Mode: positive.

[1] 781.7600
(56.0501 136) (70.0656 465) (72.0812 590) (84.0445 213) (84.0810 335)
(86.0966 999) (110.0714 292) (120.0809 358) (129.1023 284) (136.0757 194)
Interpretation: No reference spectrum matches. No formula scored well. Fragments with one fitting formula: 136.0757 C8H10NO+, 129.1023 C6H13N2O+, 120.0809 C8H10N+, 110.0714 C5H8N3+, 86.0966 C5H12N+, 84.0810 C5H10N+, 84.0445 C4H6NO+, 72.0812 C4H10N+, 70.0656 C4H8N+, 56.0501 C3H6N+. Observed at 5.3 min.

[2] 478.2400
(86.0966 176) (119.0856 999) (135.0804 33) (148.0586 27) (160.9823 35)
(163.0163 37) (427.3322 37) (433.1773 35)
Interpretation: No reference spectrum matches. No formula scored well. Fragments with one fitting formula: 119.0856 C9H11+, 86.0966 C5H12N+. Observed at 6.6 min.

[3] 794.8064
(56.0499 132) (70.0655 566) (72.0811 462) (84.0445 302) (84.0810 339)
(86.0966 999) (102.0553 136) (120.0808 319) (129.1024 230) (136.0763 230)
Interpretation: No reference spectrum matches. No formula scored well. Fragments with one fitting formula: 136.0763 C8H10NO+, 129.1024 C6H13N2O+, 120.0808 C8H10N+, 102.0553 C4H8NO2+, 86.0966 C5H12N+, 84.0810 C5H10N+, 84.0445 C4H6NO+, 72.0811 C4H10N+, 70.0655 C4H8N+, 56.0499 C3H6N+. Observed at 5.4 min.

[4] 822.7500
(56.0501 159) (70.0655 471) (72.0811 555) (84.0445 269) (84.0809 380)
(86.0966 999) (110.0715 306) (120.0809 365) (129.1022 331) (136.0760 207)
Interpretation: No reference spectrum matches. No formula scored well. Fragments with one fitting formula: 136.0760 C8H10NO+, 129.1022 C6H13N2O+, 120.0809 C8H10N+, 110.0715 C5H8N3+, 86.0966 C5H12N+, 84.0809 C5H10N+, 84.0445 C4H6NO+, 72.0811 C4H10N+, 70.0655 C4H8N+. Observed at 5.5 min.

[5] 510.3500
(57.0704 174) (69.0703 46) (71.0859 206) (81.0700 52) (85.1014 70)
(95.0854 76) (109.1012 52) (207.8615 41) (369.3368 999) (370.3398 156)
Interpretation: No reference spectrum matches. No formula scored well. Fragments with one fitting formula: 109.1012 C8H13+, 95.0854 C7H11+, 85.1014 C6H13+, 81.0700 C6H9+, 71.0859 C5H11+, 57.0704 C4H9+. Observed at 7.3 min.

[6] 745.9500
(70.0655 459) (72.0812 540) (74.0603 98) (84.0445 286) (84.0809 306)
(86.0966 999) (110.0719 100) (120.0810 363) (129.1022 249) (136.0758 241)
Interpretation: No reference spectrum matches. No formula scored well. Fragments with one fitting formula: 136.0758 C8H10NO+, 129.1022 C6H13N2O+, 120.0810 C8H10N+, 110.0719 C5H8N3+, 86.0966 C5H12N+, 84.0809 C5H10N+, 84.0445 C4H6NO+, 74.0603 C3H8NO+, 72.0812 C4H10N+, 70.0655 C4H8N+. Observed at 5.7 min.

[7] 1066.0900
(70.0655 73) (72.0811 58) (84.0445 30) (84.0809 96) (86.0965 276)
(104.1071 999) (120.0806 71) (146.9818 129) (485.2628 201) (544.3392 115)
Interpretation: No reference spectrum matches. No formula scored well. Fragments with one fitting formula: 120.0806 C8H10N+, 104.1071 C5H14NO+, 86.0965 C5H12N+, 84.0809 C5H10N+, 72.0811 C4H10N+, 70.0655 C4H8N+. Observed at 6.4 min.

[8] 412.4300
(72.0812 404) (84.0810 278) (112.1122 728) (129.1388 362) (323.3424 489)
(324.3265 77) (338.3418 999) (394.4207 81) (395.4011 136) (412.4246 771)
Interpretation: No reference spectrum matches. No formula scored well. Fragments with one fitting formula: 129.1388 C7H17N2+, 112.1122 C7H14N+, 84.0810 C5H10N+, 72.0812 C4H10N+. Observed at 5.5 min.

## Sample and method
Source: Mus musculus
Mass spectrometer: Q Exactive
Preparation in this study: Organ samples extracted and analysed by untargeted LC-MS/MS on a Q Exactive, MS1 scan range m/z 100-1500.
Material: brain
Sex: female
Project: ABX 3D Mouse Plates 22-28
Accession: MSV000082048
